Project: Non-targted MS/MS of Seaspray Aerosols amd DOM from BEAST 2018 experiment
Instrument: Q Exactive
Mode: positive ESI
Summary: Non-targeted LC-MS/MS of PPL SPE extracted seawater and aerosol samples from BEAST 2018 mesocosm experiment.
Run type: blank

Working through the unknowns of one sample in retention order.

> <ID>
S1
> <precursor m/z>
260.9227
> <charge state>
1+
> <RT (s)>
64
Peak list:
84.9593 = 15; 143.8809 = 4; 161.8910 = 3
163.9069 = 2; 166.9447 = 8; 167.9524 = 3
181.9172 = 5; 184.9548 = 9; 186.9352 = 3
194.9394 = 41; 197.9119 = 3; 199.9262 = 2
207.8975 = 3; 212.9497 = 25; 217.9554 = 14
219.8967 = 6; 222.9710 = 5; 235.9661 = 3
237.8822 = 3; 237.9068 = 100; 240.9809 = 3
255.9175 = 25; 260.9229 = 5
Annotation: Likely inorganic or metal-containing ion. Confidence 0.80.

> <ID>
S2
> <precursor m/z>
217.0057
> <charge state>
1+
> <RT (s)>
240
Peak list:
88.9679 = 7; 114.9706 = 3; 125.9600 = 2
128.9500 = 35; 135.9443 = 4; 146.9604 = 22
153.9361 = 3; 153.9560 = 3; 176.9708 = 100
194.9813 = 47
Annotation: Likely inorganic or metal-containing ion. Confidence 0.80.

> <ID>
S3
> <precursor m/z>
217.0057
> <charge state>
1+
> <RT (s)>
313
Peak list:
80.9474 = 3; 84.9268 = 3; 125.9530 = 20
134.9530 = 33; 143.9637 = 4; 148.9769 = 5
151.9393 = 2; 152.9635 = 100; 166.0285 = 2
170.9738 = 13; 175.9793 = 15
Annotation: Likely inorganic or metal-containing ion. Confidence 0.80.

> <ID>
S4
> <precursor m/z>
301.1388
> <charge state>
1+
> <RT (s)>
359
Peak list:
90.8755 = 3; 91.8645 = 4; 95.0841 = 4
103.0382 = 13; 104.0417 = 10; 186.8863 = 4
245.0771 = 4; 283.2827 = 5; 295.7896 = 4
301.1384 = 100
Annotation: Likely formula C16H22O4 ([M+Na]+, ion C16H22NaO4+).

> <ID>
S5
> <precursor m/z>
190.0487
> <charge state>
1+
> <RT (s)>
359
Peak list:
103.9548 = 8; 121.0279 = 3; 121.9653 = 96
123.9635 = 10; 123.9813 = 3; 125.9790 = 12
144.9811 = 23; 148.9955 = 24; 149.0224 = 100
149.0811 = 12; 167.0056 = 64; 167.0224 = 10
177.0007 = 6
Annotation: Ion formula probably C10H8NO3+. Some main peaks are unassigned, so the spectrum may be mixed.

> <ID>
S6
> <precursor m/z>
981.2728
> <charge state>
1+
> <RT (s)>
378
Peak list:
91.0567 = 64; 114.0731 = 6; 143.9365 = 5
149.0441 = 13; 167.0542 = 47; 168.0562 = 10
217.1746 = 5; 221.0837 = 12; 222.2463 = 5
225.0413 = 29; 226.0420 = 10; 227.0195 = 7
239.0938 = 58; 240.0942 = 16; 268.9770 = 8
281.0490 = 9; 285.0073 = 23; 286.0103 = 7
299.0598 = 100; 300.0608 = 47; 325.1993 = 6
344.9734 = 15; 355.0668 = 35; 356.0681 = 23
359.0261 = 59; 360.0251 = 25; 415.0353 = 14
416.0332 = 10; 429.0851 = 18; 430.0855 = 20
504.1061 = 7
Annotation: Likely siloxane background ion. Confidence 0.95.

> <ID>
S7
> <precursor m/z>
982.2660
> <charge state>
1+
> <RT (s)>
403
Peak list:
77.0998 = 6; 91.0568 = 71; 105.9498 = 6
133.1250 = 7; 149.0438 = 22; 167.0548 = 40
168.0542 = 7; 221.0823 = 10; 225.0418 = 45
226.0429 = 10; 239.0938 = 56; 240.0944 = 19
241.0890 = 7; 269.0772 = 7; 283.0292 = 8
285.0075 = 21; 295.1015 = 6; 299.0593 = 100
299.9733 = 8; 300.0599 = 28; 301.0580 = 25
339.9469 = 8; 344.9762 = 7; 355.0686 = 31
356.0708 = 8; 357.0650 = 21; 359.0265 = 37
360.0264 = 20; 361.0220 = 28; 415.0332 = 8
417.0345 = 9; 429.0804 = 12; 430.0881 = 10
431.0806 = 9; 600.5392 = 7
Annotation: Likely siloxane background ion. Confidence 0.95.

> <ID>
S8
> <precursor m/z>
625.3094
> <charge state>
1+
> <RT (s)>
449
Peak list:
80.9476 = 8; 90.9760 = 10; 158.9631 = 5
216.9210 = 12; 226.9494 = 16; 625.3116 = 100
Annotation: Ion formula probably C34H50KO8+. Another ion of the same compound would help confirm this.

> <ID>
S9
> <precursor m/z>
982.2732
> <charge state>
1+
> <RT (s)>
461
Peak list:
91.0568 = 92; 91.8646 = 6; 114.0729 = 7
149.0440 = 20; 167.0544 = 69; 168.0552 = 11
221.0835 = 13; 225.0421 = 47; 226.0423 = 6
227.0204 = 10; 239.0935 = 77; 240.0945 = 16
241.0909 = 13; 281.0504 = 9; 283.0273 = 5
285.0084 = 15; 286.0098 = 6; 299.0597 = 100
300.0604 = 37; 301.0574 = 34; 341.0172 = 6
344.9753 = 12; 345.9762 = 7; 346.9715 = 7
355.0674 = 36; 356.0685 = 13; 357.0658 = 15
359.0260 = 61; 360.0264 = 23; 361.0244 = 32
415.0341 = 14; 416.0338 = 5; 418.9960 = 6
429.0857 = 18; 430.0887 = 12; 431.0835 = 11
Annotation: Likely siloxane background ion. Confidence 0.95.

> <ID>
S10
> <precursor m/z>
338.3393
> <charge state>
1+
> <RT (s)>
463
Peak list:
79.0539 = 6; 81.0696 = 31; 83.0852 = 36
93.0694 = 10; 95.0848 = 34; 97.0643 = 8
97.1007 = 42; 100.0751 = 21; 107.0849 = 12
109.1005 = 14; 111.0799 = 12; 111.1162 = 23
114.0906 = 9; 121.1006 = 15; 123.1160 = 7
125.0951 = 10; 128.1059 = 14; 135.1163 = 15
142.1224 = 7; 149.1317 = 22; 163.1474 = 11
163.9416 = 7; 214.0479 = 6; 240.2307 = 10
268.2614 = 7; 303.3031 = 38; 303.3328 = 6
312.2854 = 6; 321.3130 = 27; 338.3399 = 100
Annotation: Likely formula C22H43NO ([M+H]+, ion C22H44NO+). Confidence 0.95.
Peaks: 79.0539 C6H7+ | 81.0696 C6H9+ | 83.0852 C6H11+ | 93.0694 C7H9+ | 95.0848 C7H11+ | 97.0643 C6H9O+ | 97.1007 C7H13+ | 100.0751 C5H10NO+ | 107.0849 C8H11+ | 109.1005 C8H13+ | 111.0799 C7H11O+ | 111.1162 C8H15+ | 114.0906 C6H12NO+ | 121.1006 C9H13+ | 123.1160 C9H15+ | 125.0951 C8H13O+ | 128.1059 C7H14NO+ | 135.1163 C10H15+ | 142.1224 C8H16NO+ (loss of C14H28) | 149.1317 C11H17+ (loss of C11H27NO) | 163.1474 C12H19+ (loss of C10H25NO) | 240.2307 C15H30NO+ (loss of C7H14) | 268.2614 C17H34NO+ (loss of C5H10) | 303.3031 C22H39+ (loss of H2O + NH3) | 321.3130 C22H41O+ (loss of NH3) | 338.3399 C22H44NO+ precursor

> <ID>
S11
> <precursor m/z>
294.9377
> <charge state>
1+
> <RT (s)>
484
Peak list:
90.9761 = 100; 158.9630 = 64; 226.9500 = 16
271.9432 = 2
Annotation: Likely inorganic or metal-containing ion. Confidence 0.80.

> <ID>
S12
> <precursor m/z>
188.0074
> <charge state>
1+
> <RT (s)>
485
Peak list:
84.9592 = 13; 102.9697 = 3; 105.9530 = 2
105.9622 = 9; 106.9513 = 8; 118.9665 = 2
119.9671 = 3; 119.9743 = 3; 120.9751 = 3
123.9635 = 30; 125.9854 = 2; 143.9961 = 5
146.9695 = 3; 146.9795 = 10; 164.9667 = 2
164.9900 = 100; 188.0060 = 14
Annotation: Likely inorganic or metal-containing ion. Confidence 0.80.

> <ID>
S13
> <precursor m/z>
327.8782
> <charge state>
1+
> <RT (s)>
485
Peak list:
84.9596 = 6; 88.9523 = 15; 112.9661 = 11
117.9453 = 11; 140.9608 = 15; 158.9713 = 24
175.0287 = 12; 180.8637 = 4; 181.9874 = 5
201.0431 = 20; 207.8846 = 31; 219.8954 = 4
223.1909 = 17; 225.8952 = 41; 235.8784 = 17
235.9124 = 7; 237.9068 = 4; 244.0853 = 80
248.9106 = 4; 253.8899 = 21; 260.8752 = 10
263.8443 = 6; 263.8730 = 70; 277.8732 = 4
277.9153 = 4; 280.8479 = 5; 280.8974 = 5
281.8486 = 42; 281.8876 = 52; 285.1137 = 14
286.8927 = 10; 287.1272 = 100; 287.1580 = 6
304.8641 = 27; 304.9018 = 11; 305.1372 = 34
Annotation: Likely inorganic or metal-containing ion. Confidence 0.80.

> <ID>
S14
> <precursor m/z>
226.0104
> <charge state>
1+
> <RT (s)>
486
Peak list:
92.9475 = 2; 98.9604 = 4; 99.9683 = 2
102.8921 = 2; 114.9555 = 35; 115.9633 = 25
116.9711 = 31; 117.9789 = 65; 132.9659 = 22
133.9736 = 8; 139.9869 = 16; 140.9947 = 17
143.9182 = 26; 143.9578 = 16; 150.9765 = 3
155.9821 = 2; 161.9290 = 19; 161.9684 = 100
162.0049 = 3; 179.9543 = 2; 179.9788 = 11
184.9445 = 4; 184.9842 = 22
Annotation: Likely inorganic or metal-containing ion. Confidence 0.80.
